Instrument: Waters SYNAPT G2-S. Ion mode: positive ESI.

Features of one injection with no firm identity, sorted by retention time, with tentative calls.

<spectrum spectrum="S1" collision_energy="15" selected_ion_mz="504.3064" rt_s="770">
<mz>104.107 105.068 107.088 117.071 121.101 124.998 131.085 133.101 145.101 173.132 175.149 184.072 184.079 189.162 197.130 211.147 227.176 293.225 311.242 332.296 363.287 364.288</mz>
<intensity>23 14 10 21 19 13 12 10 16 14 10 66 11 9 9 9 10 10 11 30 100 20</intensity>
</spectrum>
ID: Tentative composition C25H47NO7P+. Likely class: Glycerophospholipids. Confidence 0.76.
Peak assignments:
- 332.296 C22H38NO+
- 211.147 C16H19+
- 197.130 C8H22O3P+
- 184.072 C5H15NO4P+
- 175.149 C13H19+
- 173.132 C13H17+
- 145.101 C11H13+
- 133.101 C10H13+
- 131.085 C10H11+
- 121.101 C9H13+
- 117.071 C9H9+
- 104.107 C5H14NO+

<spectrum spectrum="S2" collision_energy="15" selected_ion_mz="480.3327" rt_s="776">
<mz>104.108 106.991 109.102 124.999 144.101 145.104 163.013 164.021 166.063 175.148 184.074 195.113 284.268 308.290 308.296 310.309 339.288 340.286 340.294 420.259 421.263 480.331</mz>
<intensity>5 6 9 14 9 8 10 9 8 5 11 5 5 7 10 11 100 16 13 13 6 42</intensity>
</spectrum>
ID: Tentative composition C24H49NO6P+. The selected precursor is its M+2 isotope peak. Confidence 0.61.

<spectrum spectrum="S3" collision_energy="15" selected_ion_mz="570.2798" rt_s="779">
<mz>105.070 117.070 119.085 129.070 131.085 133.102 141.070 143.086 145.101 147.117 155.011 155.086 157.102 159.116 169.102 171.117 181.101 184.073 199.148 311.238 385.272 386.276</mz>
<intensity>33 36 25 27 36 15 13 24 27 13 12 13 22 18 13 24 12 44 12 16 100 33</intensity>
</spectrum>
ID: Ion formula C28H45NO9P+; adduct and structure open. Likely class: Glycerophospholipids. Confidence 0.99.
Peak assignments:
- 311.238 C22H31O+
- 199.148 C15H19+
- 184.073 C5H15NO4P+
- 181.101 C14H13+
- 171.117 C13H15+
- 169.102 C13H13+
- 159.116 C12H15+
- 157.102 C12H13+
- 155.086 C12H11+
- 155.011 C3H8O5P+
- 147.117 C11H15+
- 145.101 C11H13+
- 143.086 C11H11+
- 141.070 C11H9+
- 133.102 C10H13+
- 131.085 C10H11+
- 129.070 C10H9+
- 119.085 C9H11+
- 117.070 C9H9+
- 105.070 C8H9+
